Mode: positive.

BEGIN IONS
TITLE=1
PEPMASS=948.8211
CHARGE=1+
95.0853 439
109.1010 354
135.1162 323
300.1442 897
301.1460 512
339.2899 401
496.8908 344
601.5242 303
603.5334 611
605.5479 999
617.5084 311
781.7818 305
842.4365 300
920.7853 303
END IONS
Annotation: Ion formula probably C58H110NO8+. (p = 0.66). It comes off at 628 s. Energy setting: 35.
Assigned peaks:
  920.7853 C56H106NO8+ (loss of C2H4)
  605.5479 C39H73O4+
  603.5334 C39H71O4+
  339.2899 C24H37N+•
  300.1442 C14H22NO6+
  135.1162 C10H15+
  109.1010 C8H13+
  95.0853 C7H11+

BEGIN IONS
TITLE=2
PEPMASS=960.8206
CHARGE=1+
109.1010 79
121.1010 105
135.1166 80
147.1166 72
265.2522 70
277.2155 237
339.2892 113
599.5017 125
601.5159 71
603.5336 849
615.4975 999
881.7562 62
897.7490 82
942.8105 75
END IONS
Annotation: Ion formula probably C59H110NO8+. It comes off at 629 s. Energy setting: 35.
Assigned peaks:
  942.8105 C59H108NO7+ (loss of H2O)
  897.7490 C57H101O7+ (loss of C2H9NO)
  881.7562 C57H101O6+ (loss of C2H9NO2)
  615.4975 C39H67O5+
  603.5336 C39H71O4+
  601.5159 C39H69O4+
  599.5017 C39H67O4+
  339.2892 C21H39O3+
  277.2155 C18H29O2+
  265.2522 C18H33O+
  147.1166 C11H15+
  135.1166 C10H15+
  121.1010 C9H13+
  109.1010 C8H13+

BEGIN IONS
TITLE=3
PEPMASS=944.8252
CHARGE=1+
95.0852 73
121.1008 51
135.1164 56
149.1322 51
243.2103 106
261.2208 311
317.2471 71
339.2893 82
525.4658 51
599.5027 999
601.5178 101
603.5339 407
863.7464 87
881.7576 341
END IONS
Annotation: C59H110NO7+; most likely C59H106O7 as [M+NH4]+. No structure assigned. (p = 0.92). It comes off at 629 s. Energy setting: 35.
Assigned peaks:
  881.7576 C57H101O6+ (loss of C2H9NO)
  863.7464 C57H99O5+ (loss of C2H11NO2)
  603.5339 C39H71O4+
  601.5178 C39H69O4+
  599.5027 C39H67O4+
  525.4658 C36H61O2+
  339.2893 C21H39O3+
  317.2471 C21H33O2+
  261.2208 C18H29O+
  243.2103 C18H27+
  149.1322 C11H17+
  135.1164 C10H15+
  121.1008 C9H13+
  95.0852 C7H11+

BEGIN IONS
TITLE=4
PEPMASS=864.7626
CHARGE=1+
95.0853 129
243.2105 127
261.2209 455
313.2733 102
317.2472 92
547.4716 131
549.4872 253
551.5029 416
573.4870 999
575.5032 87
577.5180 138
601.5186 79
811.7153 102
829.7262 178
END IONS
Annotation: The ion is C53H102NO7+. Likely class: Glycerolipids. (p = 0.94). It comes off at 629 s. Energy setting: 35.
Assigned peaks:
  829.7262 C53H97O6+ (loss of H2O + NH3)
  811.7153 C53H95O5+ (loss of 2 H2O + NH3)
  577.5180 C37H69O4+
  575.5032 C37H67O4+
  551.5029 C35H67O4+
  549.4872 C35H65O4+
  547.4716 C35H63O4+
  317.2472 C21H33O2+
  313.2733 C19H37O3+
  261.2209 C18H29O+
  243.2105 C18H27+
  95.0853 C7H11+

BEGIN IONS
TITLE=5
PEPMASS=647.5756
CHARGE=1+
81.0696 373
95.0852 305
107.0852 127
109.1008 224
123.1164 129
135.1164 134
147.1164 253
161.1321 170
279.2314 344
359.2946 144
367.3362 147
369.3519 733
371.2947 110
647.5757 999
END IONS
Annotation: Ion formula probably C45H75O2+. (p = 0.55). It comes off at 629 s. Energy setting: 35.
Assigned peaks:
  647.5757 precursor
  371.2947 C25H39O2+
  369.3519 C27H45+
  367.3362 C27H43+
  359.2946 C24H39O2+
  279.2314 C18H31O2+
  161.1321 C12H17+
  147.1164 C11H15+
  135.1164 C10H15+
  123.1164 C9H15+
  109.1008 C8H13+
  107.0852 C8H11+
  95.0852 C7H11+
  81.0696 C6H9+

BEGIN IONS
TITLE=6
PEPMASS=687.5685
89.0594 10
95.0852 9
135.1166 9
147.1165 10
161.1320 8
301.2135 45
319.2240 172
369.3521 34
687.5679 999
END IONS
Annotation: C45H76NaO3+; most likely C45H76O3 as [M+Na]+. No structure assigned. (p = 0.73). It comes off at 629 s. Energy setting: 35.
Assigned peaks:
  687.5679 precursor
  319.2240 C18H32NaO3+
  301.2135 C18H30NaO2+
  161.1320 C12H17+
  147.1165 C11H15+
  135.1166 C10H15+
  95.0852 C7H11+

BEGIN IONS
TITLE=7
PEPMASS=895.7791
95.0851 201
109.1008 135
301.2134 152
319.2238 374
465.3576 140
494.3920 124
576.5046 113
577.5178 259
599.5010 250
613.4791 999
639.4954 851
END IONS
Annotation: Small ions: 109.1008 C8H13+, 95.0851 C7H11+. It comes off at 630 s. Energy setting: 35.

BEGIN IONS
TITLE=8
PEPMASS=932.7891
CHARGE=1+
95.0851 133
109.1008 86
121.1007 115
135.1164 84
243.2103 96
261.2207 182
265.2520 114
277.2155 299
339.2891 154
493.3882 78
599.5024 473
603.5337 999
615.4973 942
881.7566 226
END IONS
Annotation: C57H106NO8+; most likely C57H102O8 as [M+NH4]+. No structure assigned. Likely class: Glycerolipids. (p = 0.96). It comes off at 630 s. Energy setting: 35.
Assigned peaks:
  615.4973 C39H67O5+
  603.5337 C39H71O4+
  599.5024 C39H67O4+
  493.3882 C30H53O5+
  339.2891 C21H39O3+
  277.2155 C18H29O2+
  265.2520 C18H33O+
  261.2207 C18H29O+
  243.2103 C18H27+
  135.1164 C10H15+
  121.1007 C9H13+
  109.1008 C8H13+
  95.0851 C7H11+

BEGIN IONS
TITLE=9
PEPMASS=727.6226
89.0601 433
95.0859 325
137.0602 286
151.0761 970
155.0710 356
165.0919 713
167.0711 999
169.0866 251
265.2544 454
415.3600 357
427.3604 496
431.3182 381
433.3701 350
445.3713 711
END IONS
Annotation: Small ions: 89.0601 C4H9O2+. The spectrum may be mixed. It comes off at 630 s. Energy setting: 35.

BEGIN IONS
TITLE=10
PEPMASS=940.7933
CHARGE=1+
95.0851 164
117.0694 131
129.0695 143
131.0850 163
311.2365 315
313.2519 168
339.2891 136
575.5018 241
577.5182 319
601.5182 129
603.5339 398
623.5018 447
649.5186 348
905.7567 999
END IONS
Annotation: C59H106NO7+; most likely C59H102O7 as [M+NH4]+. No structure assigned. This scan alone may not settle the call. (p = 0.77). It comes off at 630 s. Energy setting: 35.
Assigned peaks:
  905.7567 C59H101O6+ (loss of H2O + NH3)
  623.5018 C41H67O4+
  603.5339 C39H71O4+
  601.5182 C39H69O4+
  577.5182 C37H69O4+
  575.5018 C37H67O4+
  339.2891 C21H39O3+
  313.2519 C22H33O+
  311.2365 C22H31O+
  131.0850 C10H11+
  129.0695 C10H9+
  117.0694 C9H9+
  95.0851 C7H11+

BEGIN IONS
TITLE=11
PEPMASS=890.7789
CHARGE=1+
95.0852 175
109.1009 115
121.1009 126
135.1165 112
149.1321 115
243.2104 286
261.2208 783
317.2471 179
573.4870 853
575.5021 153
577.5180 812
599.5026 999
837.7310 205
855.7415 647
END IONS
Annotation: The ion is C55H104NO7+. Likely class: Glycerolipids. (p = 0.96). It comes off at 630 s. Energy setting: 35.
Assigned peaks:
  855.7415 C55H99O6+ (loss of H2O + NH3)
  837.7310 C55H97O5+ (loss of 2 H2O + NH3)
  577.5180 C37H69O4+
  575.5021 C37H67O4+
  573.4870 C37H65O4+
  317.2471 C21H33O2+
  261.2208 C18H29O+
  243.2104 C18H27+
  149.1321 C11H17+
  135.1165 C10H15+
  121.1009 C9H13+
  109.1009 C8H13+
  95.0852 C7H11+

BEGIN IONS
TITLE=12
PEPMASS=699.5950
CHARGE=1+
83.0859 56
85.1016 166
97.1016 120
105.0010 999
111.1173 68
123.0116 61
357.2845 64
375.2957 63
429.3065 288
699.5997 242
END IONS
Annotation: Small ions: 85.1016 C6H13+, 83.0859 C6H11+. It comes off at 630 s. Energy setting: 35.

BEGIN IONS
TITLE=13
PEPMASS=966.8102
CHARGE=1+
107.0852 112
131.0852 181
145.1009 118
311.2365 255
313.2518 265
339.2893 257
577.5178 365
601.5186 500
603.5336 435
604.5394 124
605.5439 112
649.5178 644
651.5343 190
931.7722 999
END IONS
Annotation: Ion formula probably C59H109NNaO7+. Another ion of the same compound would help confirm this. (p = 0.89). It comes off at 631 s. Energy setting: 35.
Assigned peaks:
  605.5439 C37H74NaO4+
  603.5336 C39H71O4+
  601.5186 C39H69O4+
  577.5178 C37H69O4+
  339.2893 C21H39O3+
  313.2518 C22H33O+
  311.2365 C22H31O+
  145.1009 C11H13+
  131.0852 C10H11+
  107.0852 C8H11+

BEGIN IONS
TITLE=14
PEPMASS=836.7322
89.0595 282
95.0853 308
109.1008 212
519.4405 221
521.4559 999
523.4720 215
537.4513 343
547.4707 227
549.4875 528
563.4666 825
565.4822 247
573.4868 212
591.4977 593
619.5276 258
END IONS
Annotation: Ion formula probably C51H98NO7+. The spectrum may be mixed. It comes off at 631 s. Energy setting: 35.
Assigned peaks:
  619.5276 C39H71O5+
  591.4977 C37H67O5+
  565.4822 C35H65O5+
  563.4666 C35H63O5+
  549.4875 C35H65O4+
  547.4707 C35H63O4+
  537.4513 C33H61O5+
  523.4720 C33H63O4+
  521.4559 C33H61O4+
  519.4405 C33H59O4+
  109.1008 C8H13+
  95.0853 C7H11+

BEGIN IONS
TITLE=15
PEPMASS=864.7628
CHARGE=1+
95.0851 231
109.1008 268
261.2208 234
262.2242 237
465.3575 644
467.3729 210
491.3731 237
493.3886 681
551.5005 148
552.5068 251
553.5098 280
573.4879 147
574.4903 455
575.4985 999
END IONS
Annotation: Ion formula probably C53H102NO7+. (p = 0.87). It comes off at 631 s. Energy setting: 35.
Assigned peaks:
  551.5005 C35H67O4+
  493.3886 C30H53O5+
  467.3729 C28H51O5+
  465.3575 C28H49O5+
  261.2208 C18H29O+
  109.1008 C8H13+
  95.0851 C7H11+

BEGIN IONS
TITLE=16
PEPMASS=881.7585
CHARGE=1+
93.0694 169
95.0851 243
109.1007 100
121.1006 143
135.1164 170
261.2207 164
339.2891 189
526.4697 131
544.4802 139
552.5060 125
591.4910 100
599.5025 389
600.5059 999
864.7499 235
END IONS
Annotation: The ion is C57H101O6+. It comes off at 631 s. Energy setting: 35.

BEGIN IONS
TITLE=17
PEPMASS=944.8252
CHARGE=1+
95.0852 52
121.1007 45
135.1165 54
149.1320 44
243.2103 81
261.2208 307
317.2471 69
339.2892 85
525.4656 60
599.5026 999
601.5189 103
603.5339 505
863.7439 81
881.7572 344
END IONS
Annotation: C59H110NO7+; most likely C59H106O7 as [M+NH4]+. No structure assigned. Likely class: Glycerolipids. (p = 0.92). It comes off at 632 s. Energy setting: 35.
Assigned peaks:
  881.7572 C57H101O6+ (loss of C2H9NO)
  863.7439 C57H99O5+ (loss of C2H11NO2)
  603.5339 C39H71O4+
  601.5189 C39H69O4+
  599.5026 C39H67O4+
  525.4656 C36H61O2+
  339.2892 C21H39O3+
  317.2471 C21H33O2+
  261.2208 C18H29O+
  243.2103 C18H27+
  149.1320 C11H17+
  135.1165 C10H15+
  121.1007 C9H13+
  95.0852 C7H11+

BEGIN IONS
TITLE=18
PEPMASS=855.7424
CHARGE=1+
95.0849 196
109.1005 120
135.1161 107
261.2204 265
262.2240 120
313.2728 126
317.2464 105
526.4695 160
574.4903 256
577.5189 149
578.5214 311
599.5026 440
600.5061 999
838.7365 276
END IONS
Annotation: Ion formula probably C55H99O6+. (p = 0.85). It comes off at 633 s. Energy setting: 35.
Assigned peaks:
  838.7365 C55H98O5+•
  599.5026 C39H67O4+
  577.5189 C37H69O4+
  317.2464 C21H33O2+
  313.2728 C19H37O3+
  261.2204 C18H29O+
  135.1161 C10H15+
  109.1005 C8H13+
  95.0849 C7H11+

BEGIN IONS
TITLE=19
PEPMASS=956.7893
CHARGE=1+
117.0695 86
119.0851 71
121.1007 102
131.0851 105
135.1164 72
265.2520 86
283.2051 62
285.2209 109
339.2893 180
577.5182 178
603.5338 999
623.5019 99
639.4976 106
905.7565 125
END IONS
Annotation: Ion formula probably C59H106NO8+. This scan alone may not settle the call. (p = 0.72). It comes off at 633 s. Energy setting: 35.
Assigned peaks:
  639.4976 C41H67O5+
  623.5019 C41H67O4+
  603.5338 C39H71O4+
  577.5182 C37H69O4+
  339.2893 C21H39O3+
  285.2209 C20H29O+
  283.2051 C20H27O+
  265.2520 C18H33O+
  135.1164 C10H15+
  131.0851 C10H11+
  121.1007 C9H13+
  119.0851 C9H11+
  117.0695 C9H9+

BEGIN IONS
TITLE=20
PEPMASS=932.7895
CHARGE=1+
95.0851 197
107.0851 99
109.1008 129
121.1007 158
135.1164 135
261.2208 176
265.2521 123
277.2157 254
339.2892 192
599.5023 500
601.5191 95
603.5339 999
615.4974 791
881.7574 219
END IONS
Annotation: C57H106NO8+; most likely C57H102O8 as [M+NH4]+. No structure assigned. (p = 0.96). It comes off at 633 s. Energy setting: 35.
Assigned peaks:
  615.4974 C39H67O5+
  603.5339 C39H71O4+
  601.5191 C39H69O4+
  599.5023 C39H67O4+
  339.2892 C21H39O3+
  277.2157 C18H29O2+
  265.2521 C18H33O+
  261.2208 C18H29O+
  135.1164 C10H15+
  121.1007 C9H13+
  109.1008 C8H13+
  107.0851 C8H11+
  95.0851 C7H11+

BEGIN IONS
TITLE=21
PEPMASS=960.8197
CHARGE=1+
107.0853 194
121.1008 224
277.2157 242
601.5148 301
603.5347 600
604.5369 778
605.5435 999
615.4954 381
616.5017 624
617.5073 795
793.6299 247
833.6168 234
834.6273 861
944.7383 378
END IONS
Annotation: Ion formula probably C59H110NO8+. This scan alone may not settle the call. It comes off at 634 s. Energy setting: 35.

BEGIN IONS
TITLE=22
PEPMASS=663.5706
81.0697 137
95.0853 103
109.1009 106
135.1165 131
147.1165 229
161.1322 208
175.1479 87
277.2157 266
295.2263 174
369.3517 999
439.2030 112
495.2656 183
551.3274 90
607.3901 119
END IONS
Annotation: C45H75O3+; most likely C45H74O3 as [M+H]+. No structure assigned. Likely class: Steroids and steroid derivatives. (p = 0.92). It comes off at 634 s. Energy setting: 35.
Assigned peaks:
  369.3517 C27H45+
  295.2263 C18H31O3+
  277.2157 C18H29O2+
  175.1479 C13H19+
  161.1322 C12H17+
  147.1165 C11H15+
  135.1165 C10H15+
  109.1009 C8H13+
  95.0853 C7H11+
  81.0697 C6H9+
Structure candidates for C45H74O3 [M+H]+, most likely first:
  CCCCCCCc1ccc(CCCCCCC(=O)OC2CCC3(C)C(=CCC4C3CCC3(C)C(C(C)CCCC(C)C)CCC43)C2)o1, p=0.10
  CCCCCc1ccc(CCCCCCCCC(=O)OC2CCC3(C)C(=CCC4C3CCC3(C)C(C(C)CCCC(C)C)CCC43)C2)o1, p=0.05
  CCCCCc1oc(CCCCCCC(=O)OC2CCC3(C)C(=CCC4C3CCC3(C)C(C(C)CCCC(C)C)CCC43)C2)c(C)c1C, p=0.04
  something else, p=0.81

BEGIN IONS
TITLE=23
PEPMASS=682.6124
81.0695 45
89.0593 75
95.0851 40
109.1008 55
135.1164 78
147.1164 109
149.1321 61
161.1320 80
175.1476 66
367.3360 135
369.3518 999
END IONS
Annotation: Likely the lipid CE 18:2;O (C45H76O3, [M+NH4]+). (p = 0.85) The spectrum may be mixed. It comes off at 634 s. Energy setting: 35.
Assigned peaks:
  369.3518 C27H45+
  367.3360 C27H43+
  175.1476 C13H19+
  161.1320 C12H17+
  149.1321 C11H17+
  147.1164 C11H15+
  135.1164 C10H15+
  109.1008 C8H13+
  95.0851 C7H11+
  81.0695 C6H9+

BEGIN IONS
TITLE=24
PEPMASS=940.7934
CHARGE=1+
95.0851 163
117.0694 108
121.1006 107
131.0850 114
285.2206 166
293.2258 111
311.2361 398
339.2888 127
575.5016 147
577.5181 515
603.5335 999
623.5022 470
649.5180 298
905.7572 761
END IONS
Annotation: Ion formula probably C59H106NO7+. It comes off at 634 s. Energy setting: 35.
Assigned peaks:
  905.7572 C59H101O6+ (loss of H2O + NH3)
  623.5022 C41H67O4+
  603.5335 C39H71O4+
  577.5181 C37H69O4+
  575.5016 C37H67O4+
  339.2888 C21H39O3+
  311.2361 C22H31O+
  293.2258 C22H29+
  285.2206 C20H29O+
  131.0850 C10H11+
  121.1006 C9H13+
  117.0694 C9H9+
  95.0851 C7H11+

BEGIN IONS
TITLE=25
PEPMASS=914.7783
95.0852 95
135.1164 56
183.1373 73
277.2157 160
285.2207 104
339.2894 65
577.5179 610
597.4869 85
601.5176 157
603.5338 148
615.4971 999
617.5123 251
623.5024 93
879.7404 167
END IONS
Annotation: Ion formula probably C57H104NO7+. It comes off at 634 s. Energy setting: 35.
Assigned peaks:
  879.7404 C57H99O6+ (loss of H2O + NH3)
  617.5123 C39H69O5+
  615.4971 C39H67O5+
  603.5338 C39H71O4+
  601.5176 C39H69O4+
  597.4869 C39H65O4+
  577.5179 C37H69O4+
  339.2894 C21H39O3+
  285.2207 C20H29O+
  277.2157 C18H29O2+
  183.1373 C11H19O2+
  135.1164 C10H15+
  95.0852 C7H11+

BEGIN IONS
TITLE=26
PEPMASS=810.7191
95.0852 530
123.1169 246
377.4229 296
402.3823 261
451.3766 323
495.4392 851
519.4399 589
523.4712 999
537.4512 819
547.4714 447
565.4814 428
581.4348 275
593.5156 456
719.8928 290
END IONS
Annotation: Ion formula probably C49H96NO7+. It comes off at 635 s. Energy setting: 35.
Assigned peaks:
  565.4814 C35H65O5+
  537.4512 C33H61O5+
  523.4712 C33H63O4+
  495.4392 C31H59O4+
  451.3766 C28H51O4+
  123.1169 C9H15+
  95.0852 C7H11+

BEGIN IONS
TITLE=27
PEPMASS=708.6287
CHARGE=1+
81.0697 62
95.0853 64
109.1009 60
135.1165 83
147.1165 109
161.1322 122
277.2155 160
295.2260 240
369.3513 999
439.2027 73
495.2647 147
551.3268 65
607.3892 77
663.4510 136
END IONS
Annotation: C47H82NO3+; most likely C47H78O3 as [M+NH4]+. No structure assigned. (p = 0.89). It comes off at 635 s. Energy setting: 35.
Assigned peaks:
  369.3513 C27H45+
  295.2260 C18H31O3+
  277.2155 C18H29O2+
  161.1322 C12H17+
  147.1165 C11H15+
  135.1165 C10H15+
  109.1009 C8H13+
  95.0853 C7H11+
  81.0697 C6H9+

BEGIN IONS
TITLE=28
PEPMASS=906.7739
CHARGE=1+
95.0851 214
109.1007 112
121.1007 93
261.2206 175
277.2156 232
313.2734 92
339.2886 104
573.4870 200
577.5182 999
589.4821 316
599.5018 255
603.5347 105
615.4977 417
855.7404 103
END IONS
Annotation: Ion formula probably C55H104NO8+. It comes off at 635 s. Energy setting: 35.
Assigned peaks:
  603.5347 C39H71O4+
  589.4821 C37H65O5+
  577.5182 C37H69O4+
  573.4870 C37H65O4+
  339.2886 C21H39O3+
  313.2734 C19H37O3+
  277.2156 C18H29O2+
  261.2206 C18H29O+
  121.1007 C9H13+
  109.1007 C8H13+
  95.0851 C7H11+

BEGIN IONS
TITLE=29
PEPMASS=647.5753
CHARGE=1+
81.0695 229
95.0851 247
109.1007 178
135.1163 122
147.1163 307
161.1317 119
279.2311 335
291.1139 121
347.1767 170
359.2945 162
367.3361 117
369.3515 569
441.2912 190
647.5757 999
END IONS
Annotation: A weak lead: CE 18:3, C45H74O2, [M+H]+. (p = 0.55). It comes off at 636 s. Energy setting: 35.
Assigned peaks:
  647.5757 precursor
  369.3515 C27H45+
  367.3361 C27H43+
  359.2945 C24H39O2+
  279.2311 C18H31O2+
  161.1317 C12H17+
  147.1163 C11H15+
  135.1163 C10H15+
  109.1007 C8H13+
  95.0851 C7H11+
  81.0695 C6H9+

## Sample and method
Species: Homo sapiens
Mass spectrometer: Obitrap ID-X Tribrid
Clinical group: deceased body donor
Material: tibial bone
Time: 2-10 days (fresh, pre-placement)
Decomposition stage: Fresh
Method: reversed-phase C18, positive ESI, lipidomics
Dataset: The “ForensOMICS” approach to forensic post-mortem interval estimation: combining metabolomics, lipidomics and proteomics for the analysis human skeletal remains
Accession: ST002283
